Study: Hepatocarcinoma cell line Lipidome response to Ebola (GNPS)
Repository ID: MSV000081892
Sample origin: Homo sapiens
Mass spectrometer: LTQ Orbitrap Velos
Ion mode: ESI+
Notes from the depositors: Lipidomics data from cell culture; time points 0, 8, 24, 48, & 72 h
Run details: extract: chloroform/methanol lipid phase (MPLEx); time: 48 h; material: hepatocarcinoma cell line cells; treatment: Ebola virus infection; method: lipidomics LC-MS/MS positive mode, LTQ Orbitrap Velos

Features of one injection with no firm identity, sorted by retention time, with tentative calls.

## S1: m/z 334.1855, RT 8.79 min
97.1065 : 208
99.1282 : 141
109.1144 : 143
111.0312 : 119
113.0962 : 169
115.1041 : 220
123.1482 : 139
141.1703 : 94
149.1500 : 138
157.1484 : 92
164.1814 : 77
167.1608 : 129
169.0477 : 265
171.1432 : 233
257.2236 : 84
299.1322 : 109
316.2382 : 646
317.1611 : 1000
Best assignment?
Small ions: 113.0962 C7H13O+.

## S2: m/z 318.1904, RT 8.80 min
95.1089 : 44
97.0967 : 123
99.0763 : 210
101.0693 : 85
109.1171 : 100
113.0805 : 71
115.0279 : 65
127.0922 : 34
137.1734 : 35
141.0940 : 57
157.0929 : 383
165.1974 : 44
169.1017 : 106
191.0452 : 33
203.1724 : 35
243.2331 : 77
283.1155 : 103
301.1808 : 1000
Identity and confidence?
The ion is C15H28NO6+. This scan alone may not settle the call. Much of the strong signal is not assigned to this ion.

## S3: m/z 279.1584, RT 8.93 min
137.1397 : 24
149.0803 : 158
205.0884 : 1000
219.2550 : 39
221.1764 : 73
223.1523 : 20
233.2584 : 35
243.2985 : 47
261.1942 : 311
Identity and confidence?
The ion is C16H23O4+. This scan alone may not settle the call. Much of the strong signal is not assigned to this ion.

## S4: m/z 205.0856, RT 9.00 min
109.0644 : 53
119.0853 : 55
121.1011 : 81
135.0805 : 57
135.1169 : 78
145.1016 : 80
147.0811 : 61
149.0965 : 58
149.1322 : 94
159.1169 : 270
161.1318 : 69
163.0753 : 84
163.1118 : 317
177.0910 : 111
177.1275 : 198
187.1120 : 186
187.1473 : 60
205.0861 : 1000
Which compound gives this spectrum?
Tentative composition C12H13O3+. This scan alone may not settle the call.

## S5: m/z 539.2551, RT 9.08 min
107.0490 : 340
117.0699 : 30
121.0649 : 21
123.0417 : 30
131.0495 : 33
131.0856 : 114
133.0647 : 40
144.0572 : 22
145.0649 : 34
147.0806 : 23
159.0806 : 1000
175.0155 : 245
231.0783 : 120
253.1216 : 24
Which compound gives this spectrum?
Small ions: 131.0856 C10H11+, 107.0490 C7H7O+.

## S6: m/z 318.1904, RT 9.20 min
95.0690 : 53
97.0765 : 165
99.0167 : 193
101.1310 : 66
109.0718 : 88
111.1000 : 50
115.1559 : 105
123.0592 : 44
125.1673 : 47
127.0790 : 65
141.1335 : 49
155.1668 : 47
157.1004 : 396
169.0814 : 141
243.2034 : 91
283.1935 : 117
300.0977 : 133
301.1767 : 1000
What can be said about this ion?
The ion is C15H28NO6+. This scan alone may not settle the call. Much of the strong signal is not assigned to this ion.

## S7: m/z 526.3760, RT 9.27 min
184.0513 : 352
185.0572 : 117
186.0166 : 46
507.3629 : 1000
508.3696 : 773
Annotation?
Tentative composition C26H55NO7P+. What was isolated is the M+2 isotope of that ion.

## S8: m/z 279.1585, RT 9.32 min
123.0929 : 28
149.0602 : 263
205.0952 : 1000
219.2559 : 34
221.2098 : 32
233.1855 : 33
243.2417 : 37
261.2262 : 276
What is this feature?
The ion is C16H23O4+. This scan alone may not settle the call. Much of the strong signal is not assigned to this ion.

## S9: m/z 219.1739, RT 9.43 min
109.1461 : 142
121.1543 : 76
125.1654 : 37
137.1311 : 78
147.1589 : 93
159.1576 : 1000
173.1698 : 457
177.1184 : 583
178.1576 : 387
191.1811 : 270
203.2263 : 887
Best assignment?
Tentative composition C15H23O+. This scan alone may not settle the call. Much of the strong signal is not assigned to this ion.

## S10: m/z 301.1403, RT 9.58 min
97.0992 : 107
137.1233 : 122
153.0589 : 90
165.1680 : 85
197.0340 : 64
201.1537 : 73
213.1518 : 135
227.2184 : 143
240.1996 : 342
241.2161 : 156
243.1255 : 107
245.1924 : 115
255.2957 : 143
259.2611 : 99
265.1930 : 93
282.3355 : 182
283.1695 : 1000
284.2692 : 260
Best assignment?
The ion is C16H22NaO4+. This ion alone may not settle the call. Much of the strong signal is not assigned to this ion.

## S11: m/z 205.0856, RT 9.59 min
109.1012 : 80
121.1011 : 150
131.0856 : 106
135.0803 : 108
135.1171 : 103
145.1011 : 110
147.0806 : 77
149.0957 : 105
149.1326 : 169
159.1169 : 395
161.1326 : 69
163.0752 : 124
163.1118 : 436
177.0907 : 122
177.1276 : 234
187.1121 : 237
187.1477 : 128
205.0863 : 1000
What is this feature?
Tentative composition C12H13O3+. This scan alone may not settle the call.

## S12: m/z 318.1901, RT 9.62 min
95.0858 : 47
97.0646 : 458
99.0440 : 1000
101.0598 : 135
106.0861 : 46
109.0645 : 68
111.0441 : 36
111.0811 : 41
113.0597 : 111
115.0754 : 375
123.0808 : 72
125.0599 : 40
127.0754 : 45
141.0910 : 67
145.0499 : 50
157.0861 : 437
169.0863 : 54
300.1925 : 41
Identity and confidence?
C15H28NO6+; most likely C15H24O6 as [M+NH4]+. No structure assigned. Estimated probability 0.87.
Peak assignments: m/z 95.0858 C7H11+; m/z 97.0646 C6H9O+; m/z 99.0440 C5H7O2+; m/z 101.0598 C5H9O2+; m/z 109.0645 C7H9O+; m/z 111.0811 C7H11O+; m/z 113.0597 C6H9O2+; m/z 115.0754 C6H11O2+; m/z 123.0808 C8H11O+; m/z 127.0754 C7H11O2+; m/z 141.0910 C8H13O2+; m/z 145.0499 C6H9O4+; m/z 157.0861 C8H13O3+; m/z 169.0863 C9H13O3+
Chance of each structure for C15H24O6 [M+NH4]+: CC=COC1C(C2COC(C)(C)O2)OC2OC(C)(C)OC21 (11%); something else (89%)

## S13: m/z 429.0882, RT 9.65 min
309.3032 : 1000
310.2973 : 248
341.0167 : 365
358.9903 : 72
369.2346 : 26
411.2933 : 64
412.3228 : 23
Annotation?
Reads as siloxane background ion. Estimated probability 0.95.

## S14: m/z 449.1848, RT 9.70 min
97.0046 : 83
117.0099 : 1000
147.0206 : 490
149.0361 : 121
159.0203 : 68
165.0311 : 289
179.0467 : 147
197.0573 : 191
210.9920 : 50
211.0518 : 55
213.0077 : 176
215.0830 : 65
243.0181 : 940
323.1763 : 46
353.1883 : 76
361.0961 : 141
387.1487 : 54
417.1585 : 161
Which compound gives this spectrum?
Tentative composition C20H35O7P2+. Estimated probability 0.58.
Peak assignments: m/z 97.0046 CH6O3P+; m/z 147.0206 C5H8O3P+; m/z 149.0361 C5H10O3P+; m/z 159.0203 C6H8O3P+; m/z 165.0311 C5H10O4P+; m/z 179.0467 C6H12O4P+; m/z 210.9920 C5H9O5P2+; m/z 211.0518 C10H12O3P+; m/z 213.0077 C5H11O5P2+; m/z 215.0830 C10H16O3P+; m/z 243.0181 C6H13O6P2+; m/z 323.1763 C18H28O3P+; m/z 353.1883 C19H30O4P+ loss of CH5O3P; m/z 361.0961 C15H23O6P2+ loss of C5H12O; m/z 387.1487 C18H29O5P2+ loss of C2H6O2; m/z 417.1585 C19H31O6P2+ loss of CH4O

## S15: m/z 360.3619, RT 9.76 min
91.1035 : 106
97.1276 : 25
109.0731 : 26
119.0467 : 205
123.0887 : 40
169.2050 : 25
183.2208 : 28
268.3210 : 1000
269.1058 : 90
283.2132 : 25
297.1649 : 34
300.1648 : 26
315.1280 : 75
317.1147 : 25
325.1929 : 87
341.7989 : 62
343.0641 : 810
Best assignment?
Tentative composition C25H46N+. This scan alone may not settle the call.

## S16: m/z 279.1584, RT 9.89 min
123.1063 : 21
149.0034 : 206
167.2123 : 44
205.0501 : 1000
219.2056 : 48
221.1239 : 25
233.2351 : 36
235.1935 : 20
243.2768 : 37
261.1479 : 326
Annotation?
Tentative composition C16H23O4+. Much of the strong signal is not assigned to this ion.

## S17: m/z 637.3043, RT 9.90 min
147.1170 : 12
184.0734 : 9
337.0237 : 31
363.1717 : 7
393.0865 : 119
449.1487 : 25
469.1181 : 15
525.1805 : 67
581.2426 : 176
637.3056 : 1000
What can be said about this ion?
Ranked ion formulas (unconfirmed): C29H49O15+ (95% of fragment height). The first would be C29H48O15 as [M+H]+. If C29H49O15+: assigned ions: 581.2426 C25H41O15+, 525.1805 C21H33O15+, 469.1181 C17H25O15+, 449.1487 C15H29O15+, 393.0865 C11H21O15+, 337.0237 C7H13O15+, 147.1170 C11H15+. Neutral losses: C4H8 to 581.2426.

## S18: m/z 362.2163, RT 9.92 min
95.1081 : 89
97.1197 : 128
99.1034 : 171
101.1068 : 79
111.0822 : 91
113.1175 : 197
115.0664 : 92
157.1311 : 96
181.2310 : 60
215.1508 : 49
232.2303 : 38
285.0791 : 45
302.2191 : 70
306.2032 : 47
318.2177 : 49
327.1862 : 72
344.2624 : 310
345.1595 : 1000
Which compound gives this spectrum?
The ion is C17H32NO7+. This scan alone may not settle the call. Much of the strong signal is not assigned to this ion.

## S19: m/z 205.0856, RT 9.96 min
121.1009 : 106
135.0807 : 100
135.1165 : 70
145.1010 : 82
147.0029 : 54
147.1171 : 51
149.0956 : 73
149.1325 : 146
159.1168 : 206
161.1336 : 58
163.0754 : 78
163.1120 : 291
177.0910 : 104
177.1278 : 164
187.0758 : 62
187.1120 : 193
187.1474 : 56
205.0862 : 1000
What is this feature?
Tentative composition C12H13O3+. This scan alone may not settle the call.

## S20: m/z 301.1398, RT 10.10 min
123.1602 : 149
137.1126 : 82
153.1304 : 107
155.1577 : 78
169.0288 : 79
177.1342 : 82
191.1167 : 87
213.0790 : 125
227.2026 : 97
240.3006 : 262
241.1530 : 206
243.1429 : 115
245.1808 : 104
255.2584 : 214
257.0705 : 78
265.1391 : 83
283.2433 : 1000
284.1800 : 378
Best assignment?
Tentative composition C16H22NaO4+. This scan alone may not settle the call. Much of the strong signal is not assigned to this ion.

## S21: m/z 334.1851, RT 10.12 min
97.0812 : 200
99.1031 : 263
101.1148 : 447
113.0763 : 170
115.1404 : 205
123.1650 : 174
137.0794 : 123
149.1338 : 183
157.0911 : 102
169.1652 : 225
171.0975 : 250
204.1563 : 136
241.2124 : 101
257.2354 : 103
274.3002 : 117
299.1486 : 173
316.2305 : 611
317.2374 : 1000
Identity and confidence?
The ion is C15H28NO7+. This scan alone may not settle the call. Much of the strong signal is not assigned to this ion.

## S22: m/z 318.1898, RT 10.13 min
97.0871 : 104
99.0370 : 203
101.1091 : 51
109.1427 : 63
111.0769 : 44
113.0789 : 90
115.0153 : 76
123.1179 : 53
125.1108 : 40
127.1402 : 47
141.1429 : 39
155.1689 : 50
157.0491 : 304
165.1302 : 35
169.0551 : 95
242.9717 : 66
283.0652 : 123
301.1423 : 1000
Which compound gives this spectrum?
The ion is C15H28NO6+. This scan alone may not settle the call. Much of the strong signal is not assigned to this ion.

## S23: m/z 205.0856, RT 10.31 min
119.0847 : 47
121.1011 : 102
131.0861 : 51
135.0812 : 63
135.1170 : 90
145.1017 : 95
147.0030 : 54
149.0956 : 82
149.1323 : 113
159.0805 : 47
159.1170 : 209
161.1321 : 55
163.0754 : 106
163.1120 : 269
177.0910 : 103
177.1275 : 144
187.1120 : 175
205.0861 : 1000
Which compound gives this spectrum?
Tentative composition C12H13O3+. This scan alone may not settle the call.

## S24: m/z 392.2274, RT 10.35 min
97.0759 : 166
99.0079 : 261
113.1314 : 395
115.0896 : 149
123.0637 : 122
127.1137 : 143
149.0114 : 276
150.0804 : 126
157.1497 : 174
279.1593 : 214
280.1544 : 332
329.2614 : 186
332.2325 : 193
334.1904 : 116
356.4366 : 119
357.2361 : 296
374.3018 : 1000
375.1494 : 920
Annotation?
Small ions: 99.0079 C4H3O3+, 97.0759 C5H9N2+.

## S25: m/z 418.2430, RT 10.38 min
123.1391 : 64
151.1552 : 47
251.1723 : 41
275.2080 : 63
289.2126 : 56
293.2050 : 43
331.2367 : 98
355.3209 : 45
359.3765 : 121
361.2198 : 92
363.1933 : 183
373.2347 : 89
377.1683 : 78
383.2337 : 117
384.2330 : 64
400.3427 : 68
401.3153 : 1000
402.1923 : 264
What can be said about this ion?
Tentative composition C20H36NO8+. This scan alone may not settle the call. Much of the strong signal is not assigned to this ion.
